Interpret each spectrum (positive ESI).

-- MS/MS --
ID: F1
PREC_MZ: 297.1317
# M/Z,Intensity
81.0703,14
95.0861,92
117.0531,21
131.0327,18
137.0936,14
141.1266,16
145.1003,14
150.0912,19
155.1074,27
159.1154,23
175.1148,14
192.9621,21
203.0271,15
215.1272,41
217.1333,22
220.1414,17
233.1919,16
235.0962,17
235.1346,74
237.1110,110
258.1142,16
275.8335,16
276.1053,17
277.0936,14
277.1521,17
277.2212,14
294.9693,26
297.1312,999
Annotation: Composition C13H22NaO6+; not identified further. This scan alone may not settle the call. Retention time: 4.3 min.

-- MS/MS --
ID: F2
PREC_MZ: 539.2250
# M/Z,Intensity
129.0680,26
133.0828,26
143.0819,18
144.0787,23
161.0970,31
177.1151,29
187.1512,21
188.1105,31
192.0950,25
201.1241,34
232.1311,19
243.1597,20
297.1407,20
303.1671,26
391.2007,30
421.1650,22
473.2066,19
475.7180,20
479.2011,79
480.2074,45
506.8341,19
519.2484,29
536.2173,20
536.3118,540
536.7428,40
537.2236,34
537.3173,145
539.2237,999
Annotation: Ion formula probably C28H36NaO9+. Retention time: 4.3 min.

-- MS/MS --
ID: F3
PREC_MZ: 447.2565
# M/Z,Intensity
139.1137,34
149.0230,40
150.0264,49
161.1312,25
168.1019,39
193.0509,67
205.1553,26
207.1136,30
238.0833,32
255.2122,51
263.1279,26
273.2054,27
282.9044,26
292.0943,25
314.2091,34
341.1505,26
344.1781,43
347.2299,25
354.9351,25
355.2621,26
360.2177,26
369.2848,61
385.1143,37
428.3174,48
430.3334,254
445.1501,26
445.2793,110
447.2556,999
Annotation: Ion formula probably C20H40NaO9+. This ion alone may not settle the call. Retention time: 4.3 min.

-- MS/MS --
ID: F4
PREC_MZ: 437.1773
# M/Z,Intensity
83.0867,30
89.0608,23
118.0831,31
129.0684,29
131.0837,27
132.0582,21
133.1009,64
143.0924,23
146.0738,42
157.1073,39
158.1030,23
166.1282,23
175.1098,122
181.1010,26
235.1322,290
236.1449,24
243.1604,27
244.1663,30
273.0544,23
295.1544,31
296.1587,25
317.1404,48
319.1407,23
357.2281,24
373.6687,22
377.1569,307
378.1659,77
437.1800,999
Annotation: Ion formula probably C20H30NaO9+. Estimated probability 0.81. Retention time: 4.3 min.
Annotated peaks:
437.1800: precursor
377.1569: C18H26NaO7+ loss of C2H4O2
295.1544: C16H23O5+
235.1322: C14H19O3+
181.1010: C14H13+
175.1098: C10H16NaO+

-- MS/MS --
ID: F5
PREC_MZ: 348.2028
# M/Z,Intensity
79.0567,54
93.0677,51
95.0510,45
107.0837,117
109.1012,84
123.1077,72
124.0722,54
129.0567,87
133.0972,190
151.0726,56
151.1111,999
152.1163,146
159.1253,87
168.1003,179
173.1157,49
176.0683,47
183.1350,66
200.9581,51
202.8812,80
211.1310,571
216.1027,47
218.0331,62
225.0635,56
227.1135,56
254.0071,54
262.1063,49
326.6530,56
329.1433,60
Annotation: Ion formula probably C16H30NO7+. Retention time: 4.3 min.

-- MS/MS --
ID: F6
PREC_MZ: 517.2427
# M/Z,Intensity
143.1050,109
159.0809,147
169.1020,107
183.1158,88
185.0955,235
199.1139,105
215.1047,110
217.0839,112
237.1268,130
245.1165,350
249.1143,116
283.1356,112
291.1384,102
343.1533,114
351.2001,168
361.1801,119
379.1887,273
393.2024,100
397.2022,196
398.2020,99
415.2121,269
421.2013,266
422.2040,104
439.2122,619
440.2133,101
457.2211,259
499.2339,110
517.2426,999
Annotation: C28H37O9+; most likely C28H36O9 as [M+H]+. No structure assigned. Estimated probability 0.81. Retention time: 4.3 min.
Annotated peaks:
517.2426: precursor
499.2339: C28H35O8+ loss of H2O
457.2211: C26H33O7+ loss of C2H4O2
439.2122: C26H31O6+ loss of C2H6O3
421.2013: C26H29O5+ loss of C2H8O4
415.2121: C24H31O6+
397.2022: C24H29O5+
379.1887: C24H27O4+
351.2001: C16H31O8+
343.1533: C20H23O5+
291.1384: C20H19O2+
245.1165: C15H17O3+
237.1268: C17H17O+
185.0955: C13H13O+
183.1158: C14H15+
159.0809: C11H11O+

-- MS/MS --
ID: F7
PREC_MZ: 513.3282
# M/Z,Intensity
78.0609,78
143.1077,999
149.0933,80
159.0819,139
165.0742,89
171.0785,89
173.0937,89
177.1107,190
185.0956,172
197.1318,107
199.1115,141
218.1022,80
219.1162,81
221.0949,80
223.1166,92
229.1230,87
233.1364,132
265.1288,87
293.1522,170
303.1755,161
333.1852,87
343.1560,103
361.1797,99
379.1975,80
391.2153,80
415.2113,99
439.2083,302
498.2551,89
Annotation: Ion formula probably C24H49O11+. This scan alone may not settle the call. Retention time: 4.4 min.

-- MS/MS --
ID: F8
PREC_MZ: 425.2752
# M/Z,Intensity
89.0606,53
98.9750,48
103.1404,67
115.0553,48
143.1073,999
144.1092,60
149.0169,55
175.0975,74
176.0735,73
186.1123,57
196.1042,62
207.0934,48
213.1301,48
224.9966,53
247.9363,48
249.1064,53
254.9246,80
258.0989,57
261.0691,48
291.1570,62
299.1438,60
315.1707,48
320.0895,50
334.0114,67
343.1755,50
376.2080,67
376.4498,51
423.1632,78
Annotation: Ion formula probably C20H41O9+. Estimated probability 0.59. Retention time: 4.3 min.
Annotated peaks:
143.1073: C8H15O2+

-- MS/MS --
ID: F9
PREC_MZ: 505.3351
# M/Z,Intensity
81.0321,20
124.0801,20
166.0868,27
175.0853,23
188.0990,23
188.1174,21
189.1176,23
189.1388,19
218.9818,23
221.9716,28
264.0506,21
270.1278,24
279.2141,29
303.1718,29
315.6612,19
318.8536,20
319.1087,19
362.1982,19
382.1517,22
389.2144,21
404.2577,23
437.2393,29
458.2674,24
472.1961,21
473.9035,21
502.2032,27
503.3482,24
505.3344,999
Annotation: Ion formula probably C26H49O9+. This scan alone may not settle the call. Retention time: 4.4 min.

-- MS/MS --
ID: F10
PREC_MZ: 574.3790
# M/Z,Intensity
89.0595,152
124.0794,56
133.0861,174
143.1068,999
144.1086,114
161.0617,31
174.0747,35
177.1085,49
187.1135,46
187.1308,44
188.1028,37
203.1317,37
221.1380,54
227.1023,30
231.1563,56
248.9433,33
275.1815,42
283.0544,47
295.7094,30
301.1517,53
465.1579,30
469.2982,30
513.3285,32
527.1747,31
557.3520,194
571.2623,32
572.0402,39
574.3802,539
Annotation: [M+NH4]+ of C26H52O12; best candidate, uncertain: CCCCCC(=O)OCCOCCOCCOCCOCCOCCOCCOCCOCCOCCO. Estimated probability 0.66. Retention time: 4.4 min.
Ranked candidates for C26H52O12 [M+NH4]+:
CCCCCC(=O)OCCOCCOCCOCCOCCOCCOCCOCCOCCOCCO, p=0.66
CCC(C)(C)C(=O)OCCOCCOCCOCCOCCOCCOCCOCCOCCOCCO, p=0.04
none of these, p=0.30
Annotated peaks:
574.3802: precursor
557.3520: C26H53O12+ loss of NH3
221.1380: C10H21O5+
143.1068: C8H15O2+
89.0595: C4H9O2+

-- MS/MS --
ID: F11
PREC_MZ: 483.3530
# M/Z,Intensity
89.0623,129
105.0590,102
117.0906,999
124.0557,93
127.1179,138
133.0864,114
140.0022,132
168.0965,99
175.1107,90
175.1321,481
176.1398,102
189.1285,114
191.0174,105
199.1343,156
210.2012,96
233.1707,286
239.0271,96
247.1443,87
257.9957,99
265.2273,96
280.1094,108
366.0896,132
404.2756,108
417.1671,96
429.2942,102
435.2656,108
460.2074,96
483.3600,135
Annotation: [M+H]+ of C24H50O9; best candidate, uncertain: PPG (8), CC(O)COC(C)COC(C)COC(C)COC(C)COC(C)COC(C)COC(C)CO. Estimated probability 0.54. Retention time: 4.4 min.
Ranked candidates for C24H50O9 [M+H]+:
PPG (8), CC(O)COC(C)COC(C)COC(C)COC(C)COC(C)COC(C)COC(C)CO, p=0.54
CC(O)COC(C)COC(C)COC(C)COCC(C)OCC(C)OCC(C)OCC(C)O, p=0.08
none of these, p=0.38
Annotated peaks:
175.1321: C9H19O3+
175.1107: C12H15O+
117.0906: C6H13O2+

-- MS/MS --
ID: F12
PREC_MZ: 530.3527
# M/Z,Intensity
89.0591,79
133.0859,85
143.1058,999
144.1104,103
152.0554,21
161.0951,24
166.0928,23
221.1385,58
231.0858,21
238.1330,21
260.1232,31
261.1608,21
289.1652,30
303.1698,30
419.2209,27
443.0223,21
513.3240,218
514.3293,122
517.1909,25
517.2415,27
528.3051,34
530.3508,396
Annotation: [M+NH4]+ of C24H48O11; best candidate, uncertain: CCCCCC(=O)OCCOCCOCCOCCOCCOCCOCCOCCOCCO. Estimated probability 0.69. Retention time: 4.3 min.
Ranked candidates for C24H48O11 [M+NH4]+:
CCCCCC(=O)OCCOCCOCCOCCOCCOCCOCCOCCOCCO, p=0.69
none of these, p=0.31
Annotated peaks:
530.3508: precursor
513.3240: C24H49O11+ loss of NH3
221.1385: C10H21O5+
143.1058: C8H15O2+
89.0591: C4H9O2+

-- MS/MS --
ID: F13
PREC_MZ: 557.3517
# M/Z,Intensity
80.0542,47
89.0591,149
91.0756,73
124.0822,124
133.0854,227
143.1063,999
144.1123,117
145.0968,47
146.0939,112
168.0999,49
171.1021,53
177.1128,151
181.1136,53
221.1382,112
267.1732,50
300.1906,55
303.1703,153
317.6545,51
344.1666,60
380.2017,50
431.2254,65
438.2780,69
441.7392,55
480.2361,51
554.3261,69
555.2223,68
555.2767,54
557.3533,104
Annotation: Ion formula probably C26H53O12+. Estimated probability 0.89. Retention time: 4.4 min.
Annotated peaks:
557.3533: precursor
267.1732: C19H23O+
221.1382: C10H21O5+
177.1128: C8H17O4+
171.1021: C9H15O3+
143.1063: C8H15O2+
91.0756: C4H11O2+
89.0591: C4H9O2+

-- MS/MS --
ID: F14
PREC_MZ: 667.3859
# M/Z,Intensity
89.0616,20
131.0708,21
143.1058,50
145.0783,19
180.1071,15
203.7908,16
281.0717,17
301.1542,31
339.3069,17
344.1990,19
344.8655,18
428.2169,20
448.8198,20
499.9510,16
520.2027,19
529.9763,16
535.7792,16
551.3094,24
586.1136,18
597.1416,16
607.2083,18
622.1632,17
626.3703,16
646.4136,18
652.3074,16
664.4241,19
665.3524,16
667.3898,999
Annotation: Ion formula probably C30H60NaO14+. This ion alone may not settle the call. Retention time: 4.4 min.

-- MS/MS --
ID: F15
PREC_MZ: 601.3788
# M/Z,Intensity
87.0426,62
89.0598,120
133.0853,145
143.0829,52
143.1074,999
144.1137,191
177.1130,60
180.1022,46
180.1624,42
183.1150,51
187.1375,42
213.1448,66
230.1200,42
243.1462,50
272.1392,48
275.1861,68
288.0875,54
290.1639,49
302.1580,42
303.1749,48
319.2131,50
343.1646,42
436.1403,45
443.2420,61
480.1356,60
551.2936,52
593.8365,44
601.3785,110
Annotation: Ion formula probably C28H57O13+. This scan alone may not settle the call. Retention time: 4.4 min.

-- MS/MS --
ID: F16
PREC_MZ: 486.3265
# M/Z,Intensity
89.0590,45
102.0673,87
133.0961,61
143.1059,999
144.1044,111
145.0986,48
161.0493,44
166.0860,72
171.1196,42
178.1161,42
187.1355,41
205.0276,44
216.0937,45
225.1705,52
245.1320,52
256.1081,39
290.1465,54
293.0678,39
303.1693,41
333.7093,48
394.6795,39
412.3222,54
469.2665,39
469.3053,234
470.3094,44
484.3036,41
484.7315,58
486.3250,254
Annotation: C22H48NO10+; most likely C22H44O10 as [M+NH4]+. No structure assigned. This scan alone may not settle the call. Estimated probability 0.93. Retention time: 4.3 min.
Ranked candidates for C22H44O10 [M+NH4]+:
CCCCCC(=O)OCCOCCOCCOCCOCCOCCOCCOCCO, p=0.41
none of these, p=0.59
Annotated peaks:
486.3250: precursor
245.1320: C19H17+
166.0860: C9H12NO2+
143.1059: C8H15O2+
89.0590: C4H9O2+

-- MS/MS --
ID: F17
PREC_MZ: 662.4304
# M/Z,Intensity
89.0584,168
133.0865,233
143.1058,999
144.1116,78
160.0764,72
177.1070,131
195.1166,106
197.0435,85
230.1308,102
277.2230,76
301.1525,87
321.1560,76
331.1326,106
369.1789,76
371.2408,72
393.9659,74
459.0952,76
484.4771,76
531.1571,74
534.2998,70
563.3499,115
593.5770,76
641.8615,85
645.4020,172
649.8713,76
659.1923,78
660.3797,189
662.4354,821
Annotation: Composition C30H64NO14+; not identified further. This scan alone may not settle the call. Estimated probability 0.92. Retention time: 4.4 min.
Annotated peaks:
662.4354: precursor
645.4020: C30H61O14+ loss of NH3
230.1308: C15H18O2+•
197.0435: C9H9O5+
195.1166: C15H15+
143.1058: C8H15O2+

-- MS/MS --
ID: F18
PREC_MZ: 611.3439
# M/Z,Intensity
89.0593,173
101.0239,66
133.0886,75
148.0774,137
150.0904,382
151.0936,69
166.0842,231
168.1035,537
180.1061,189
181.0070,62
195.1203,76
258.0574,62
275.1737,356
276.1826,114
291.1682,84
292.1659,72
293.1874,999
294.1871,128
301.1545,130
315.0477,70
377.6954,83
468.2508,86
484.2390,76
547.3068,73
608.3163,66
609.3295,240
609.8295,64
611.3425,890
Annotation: C33H47N4O7+; most likely C33H46N4O7 as [M+H]+. No structure assigned. Estimated probability 0.78. Retention time: 4.3 min.
Annotated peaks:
611.3425: precursor
301.1545: C17H21N2O3+
293.1874: C19H23N3+•
292.1659: C15H22N3O3+
291.1682: C16H23N2O3+
276.1826: C16H24N2O2+•
275.1737: C16H23N2O2+
150.0904: C9H12NO+
101.0239: C4H5O3+

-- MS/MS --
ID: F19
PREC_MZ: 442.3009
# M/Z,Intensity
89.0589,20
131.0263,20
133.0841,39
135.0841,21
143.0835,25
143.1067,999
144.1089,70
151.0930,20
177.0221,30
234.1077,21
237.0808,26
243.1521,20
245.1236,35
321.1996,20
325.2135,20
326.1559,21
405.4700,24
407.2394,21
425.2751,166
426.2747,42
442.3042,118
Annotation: Ion formula probably C20H44NO9+. This ion alone may not settle the call. Estimated probability 0.72. Retention time: 4.2 min.
Annotated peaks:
442.3042: precursor
425.2751: C20H41O9+ loss of NH3
143.1067: C8H15O2+

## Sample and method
Organism: Homo sapiens
Acquired on: maXis
Study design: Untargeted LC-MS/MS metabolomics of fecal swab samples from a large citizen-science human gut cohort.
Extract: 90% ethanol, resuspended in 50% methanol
Material: feces
Clinical group: healthy
Data set: AmericanGut3K dataset
Accession: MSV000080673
